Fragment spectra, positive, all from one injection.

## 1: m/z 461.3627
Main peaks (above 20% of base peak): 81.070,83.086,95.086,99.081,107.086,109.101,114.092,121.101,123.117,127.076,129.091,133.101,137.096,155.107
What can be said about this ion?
By mass alone: 155.107 C9H15O2+, 137.096 C9H13O+, 129.091 C7H13O2+, 127.076 C7H11O2+, 123.117 C9H15+, 114.092 C6H12NO+, 109.101 C8H13+, 107.086 C8H11+, 99.081 C6H11O+, 95.086 C7H11+, 83.086 C6H11+, 81.070 C6H9+. RT = 7.0 min

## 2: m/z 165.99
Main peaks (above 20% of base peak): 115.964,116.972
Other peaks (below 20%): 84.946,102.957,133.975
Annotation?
Likely inorganic or metal-containing ion. (p = 0.80). RT = 7.1 min

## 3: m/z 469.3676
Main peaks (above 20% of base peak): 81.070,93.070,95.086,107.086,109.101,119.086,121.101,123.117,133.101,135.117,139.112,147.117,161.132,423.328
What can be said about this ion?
By mass alone: 161.132 C12H17+, 139.112 C9H15O+, 123.117 C9H15+, 119.086 C9H11+, 109.101 C8H13+, 107.086 C8H11+, 95.086 C7H11+, 93.070 C7H9+, 81.070 C6H9+. RT = 7.1 min

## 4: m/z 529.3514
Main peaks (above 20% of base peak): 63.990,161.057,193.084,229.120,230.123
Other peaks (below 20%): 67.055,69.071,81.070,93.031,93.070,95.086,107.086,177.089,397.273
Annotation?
By mass alone: 107.086 C8H11+, 95.086 C7H11+, 93.070 C7H9+, 81.070 C6H9+, 67.055 C5H7+. RT = 7.1 min

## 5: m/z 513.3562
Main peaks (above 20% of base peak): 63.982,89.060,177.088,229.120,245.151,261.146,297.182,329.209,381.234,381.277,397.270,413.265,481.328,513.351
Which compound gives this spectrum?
By mass alone: 89.060 C4H9O2+. RT = 7.0 min

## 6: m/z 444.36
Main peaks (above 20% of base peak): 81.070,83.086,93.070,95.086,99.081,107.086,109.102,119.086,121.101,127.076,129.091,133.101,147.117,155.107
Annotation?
By mass alone: 155.107 C9H15O2+, 129.091 C7H13O2+, 127.076 C7H11O2+, 119.086 C9H11+, 109.102 C8H13+, 107.086 C8H11+, 99.081 C6H11O+, 95.086 C7H11+, 93.070 C7H9+, 83.086 C6H11+, 81.070 C6H9+. RT = 7.1 min

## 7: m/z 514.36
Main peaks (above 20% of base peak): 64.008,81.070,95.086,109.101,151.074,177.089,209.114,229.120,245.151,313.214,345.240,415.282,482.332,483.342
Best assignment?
Ion formula probably C32H49O5+. What was isolated is the M+1 isotope of that ion. RT = 7.1 min

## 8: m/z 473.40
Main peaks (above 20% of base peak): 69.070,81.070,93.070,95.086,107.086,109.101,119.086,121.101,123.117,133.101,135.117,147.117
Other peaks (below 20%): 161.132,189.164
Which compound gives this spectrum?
By mass alone: 161.132 C12H17+, 123.117 C9H15+, 119.086 C9H11+, 109.101 C8H13+, 107.086 C8H11+, 95.086 C7H11+, 93.070 C7H9+, 81.070 C6H9+, 69.070 C5H9+. RT = 7.1 min

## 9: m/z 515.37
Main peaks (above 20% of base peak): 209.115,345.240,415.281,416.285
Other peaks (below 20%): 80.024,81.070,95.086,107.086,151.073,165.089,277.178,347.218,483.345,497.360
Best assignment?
By mass alone: 107.086 C8H11+, 95.086 C7H11+, 81.070 C6H9+. RT = 7.1 min

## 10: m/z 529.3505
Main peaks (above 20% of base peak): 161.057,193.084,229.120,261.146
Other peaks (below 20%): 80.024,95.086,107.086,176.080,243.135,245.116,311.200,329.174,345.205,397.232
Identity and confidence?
By mass alone: 107.086 C8H11+, 95.086 C7H11+. RT = 7.0 min

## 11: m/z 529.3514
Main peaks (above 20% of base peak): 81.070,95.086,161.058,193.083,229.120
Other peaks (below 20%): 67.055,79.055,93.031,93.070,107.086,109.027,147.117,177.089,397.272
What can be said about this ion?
By mass alone: 107.086 C8H11+, 95.086 C7H11+, 93.070 C7H9+, 81.070 C6H9+, 67.055 C5H7+. RT = 7.1 min

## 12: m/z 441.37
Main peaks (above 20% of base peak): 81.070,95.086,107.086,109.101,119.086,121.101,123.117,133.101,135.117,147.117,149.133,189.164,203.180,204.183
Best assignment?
By mass alone: 149.133 C11H17+, 123.117 C9H15+, 119.086 C9H11+, 109.101 C8H13+, 107.086 C8H11+, 95.086 C7H11+, 81.070 C6H9+. RT = 7.0 min

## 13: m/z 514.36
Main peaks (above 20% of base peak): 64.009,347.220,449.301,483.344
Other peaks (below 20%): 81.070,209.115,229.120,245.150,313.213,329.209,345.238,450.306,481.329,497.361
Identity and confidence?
Ion formula probably C32H49O5+. What was isolated is the M+1 isotope of that ion. RT = 7.1 min

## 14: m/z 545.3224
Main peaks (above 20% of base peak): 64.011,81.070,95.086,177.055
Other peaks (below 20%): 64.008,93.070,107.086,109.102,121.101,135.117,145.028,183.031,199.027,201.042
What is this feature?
By mass alone: 109.102 C8H13+, 107.086 C8H11+, 95.086 C7H11+, 93.070 C7H9+, 81.070 C6H9+. RT = 7.0 min

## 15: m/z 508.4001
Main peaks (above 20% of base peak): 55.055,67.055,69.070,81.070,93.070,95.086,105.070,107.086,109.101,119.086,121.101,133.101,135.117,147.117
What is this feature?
By mass alone: 119.086 C9H11+, 109.101 C8H13+, 107.086 C8H11+, 105.070 C8H9+, 95.086 C7H11+, 93.070 C7H9+, 81.070 C6H9+, 69.070 C5H9+. RT = 7.1 min

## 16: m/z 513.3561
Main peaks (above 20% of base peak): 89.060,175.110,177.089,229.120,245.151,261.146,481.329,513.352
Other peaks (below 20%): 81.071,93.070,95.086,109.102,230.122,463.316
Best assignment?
By mass alone: 109.102 C8H13+, 95.086 C7H11+, 93.070 C7H9+, 89.060 C4H9O2+. RT = 7.2 min

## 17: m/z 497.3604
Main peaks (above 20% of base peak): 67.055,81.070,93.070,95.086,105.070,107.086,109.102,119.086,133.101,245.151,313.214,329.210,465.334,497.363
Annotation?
By mass alone: 119.086 C9H11+, 109.102 C8H13+, 107.086 C8H11+, 105.070 C8H9+, 95.086 C7H11+, 93.070 C7H9+, 81.070 C6H9+, 67.055 C5H7+. RT = 7.0 min

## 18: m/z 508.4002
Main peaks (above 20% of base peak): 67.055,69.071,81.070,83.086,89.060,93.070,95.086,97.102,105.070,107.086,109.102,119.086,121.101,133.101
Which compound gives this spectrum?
By mass alone: 119.086 C9H11+, 109.102 C8H13+, 107.086 C8H11+, 105.070 C8H9+, 97.102 C7H13+, 95.086 C7H11+, 93.070 C7H9+, 89.060 C4H9O2+, 83.086 C6H11+, 81.070 C6H9+, 69.071 C5H9+, 67.055 C5H7+. RT = 7.1 min

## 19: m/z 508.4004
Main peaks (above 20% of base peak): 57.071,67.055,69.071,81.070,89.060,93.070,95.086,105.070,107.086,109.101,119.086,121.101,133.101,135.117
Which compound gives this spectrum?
By mass alone: 119.086 C9H11+, 109.101 C8H13+, 107.086 C8H11+, 105.070 C8H9+, 95.086 C7H11+, 93.070 C7H9+, 89.060 C4H9O2+, 81.070 C6H9+. RT = 7.0 min

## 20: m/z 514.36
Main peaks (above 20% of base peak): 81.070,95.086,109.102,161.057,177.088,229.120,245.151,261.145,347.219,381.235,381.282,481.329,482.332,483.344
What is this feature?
By mass alone: 109.102 C8H13+, 95.086 C7H11+, 81.070 C6H9+. RT = 7.0 min

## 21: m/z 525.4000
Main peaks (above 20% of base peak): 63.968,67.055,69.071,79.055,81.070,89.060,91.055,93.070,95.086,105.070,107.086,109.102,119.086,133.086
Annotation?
By mass alone: 119.086 C9H11+, 109.102 C8H13+, 107.086 C8H11+, 105.070 C8H9+, 95.086 C7H11+, 93.070 C7H9+, 91.055 C7H7+, 89.060 C4H9O2+, 81.070 C6H9+, 79.055 C6H7+, 67.055 C5H7+. RT = 7.1 min

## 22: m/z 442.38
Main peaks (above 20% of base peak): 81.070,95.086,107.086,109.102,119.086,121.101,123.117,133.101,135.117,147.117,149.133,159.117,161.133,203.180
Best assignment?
By mass alone: 161.133 C12H17+, 159.117 C12H15+, 149.133 C11H17+, 123.117 C9H15+, 119.086 C9H11+, 109.102 C8H13+, 107.086 C8H11+, 95.086 C7H11+, 81.070 C6H9+. RT = 7.2 min

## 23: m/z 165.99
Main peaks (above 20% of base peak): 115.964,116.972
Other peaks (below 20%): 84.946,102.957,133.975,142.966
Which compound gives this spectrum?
Likely inorganic or metal-containing ion. (p = 0.80). RT = 7.1 min

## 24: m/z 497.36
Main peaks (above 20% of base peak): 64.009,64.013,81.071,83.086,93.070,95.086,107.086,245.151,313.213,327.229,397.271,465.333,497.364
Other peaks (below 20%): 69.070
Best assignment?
By mass alone: 107.086 C8H11+, 95.086 C7H11+, 93.070 C7H9+, 83.086 C6H11+, 81.071 C6H9+, 69.070 C5H9+. RT = 7.1 min

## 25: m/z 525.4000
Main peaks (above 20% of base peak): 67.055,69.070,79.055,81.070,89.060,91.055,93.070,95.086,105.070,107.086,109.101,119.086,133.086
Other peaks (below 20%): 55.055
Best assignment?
By mass alone: 119.086 C9H11+, 109.101 C8H13+, 107.086 C8H11+, 105.070 C8H9+, 95.086 C7H11+, 93.070 C7H9+, 91.055 C7H7+, 89.060 C4H9O2+, 81.070 C6H9+, 79.055 C6H7+, 69.070 C5H9+, 67.055 C5H7+. RT = 7.0 min

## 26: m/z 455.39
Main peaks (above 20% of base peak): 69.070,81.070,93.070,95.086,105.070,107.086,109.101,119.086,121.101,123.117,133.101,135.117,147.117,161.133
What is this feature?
By mass alone: 161.133 C12H17+, 123.117 C9H15+, 119.086 C9H11+, 109.101 C8H13+, 107.086 C8H11+, 105.070 C8H9+, 95.086 C7H11+, 93.070 C7H9+, 81.070 C6H9+, 69.070 C5H9+. RT = 7.1 min

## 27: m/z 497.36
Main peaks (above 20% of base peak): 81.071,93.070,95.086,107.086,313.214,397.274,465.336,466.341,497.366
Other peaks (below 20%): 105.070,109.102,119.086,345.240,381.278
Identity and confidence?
By mass alone: 119.086 C9H11+, 107.086 C8H11+, 105.070 C8H9+, 95.086 C7H11+, 93.070 C7H9+. RT = 7.0 min

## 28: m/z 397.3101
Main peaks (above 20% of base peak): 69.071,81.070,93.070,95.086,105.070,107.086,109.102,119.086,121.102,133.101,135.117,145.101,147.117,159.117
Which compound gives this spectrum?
By mass alone: 159.117 C12H15+, 119.086 C9H11+, 109.102 C8H13+, 107.086 C8H11+, 105.070 C8H9+, 95.086 C7H11+, 93.070 C7H9+, 81.070 C6H9+. RT = 7.0 min

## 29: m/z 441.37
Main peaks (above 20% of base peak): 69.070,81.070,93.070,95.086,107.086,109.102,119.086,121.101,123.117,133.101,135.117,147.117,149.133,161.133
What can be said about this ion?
By mass alone: 161.133 C12H17+, 149.133 C11H17+, 123.117 C9H15+, 119.086 C9H11+, 109.102 C8H13+, 107.086 C8H11+, 95.086 C7H11+, 93.070 C7H9+, 81.070 C6H9+, 69.070 C5H9+. RT = 7.1 min

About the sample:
Sample origin: Euphorbiaceae
Instrument: Q-Exactive Plus
Preparation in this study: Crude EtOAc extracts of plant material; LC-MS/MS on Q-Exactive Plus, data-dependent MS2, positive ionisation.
Material: plant crude extract
Method: Q-Exactive Plus, ddMS2, positive mode
Setting: New Caledonia
Extract: ethyl acetate
Title: New Caledonian Euphorbiaceae part2
MassIVE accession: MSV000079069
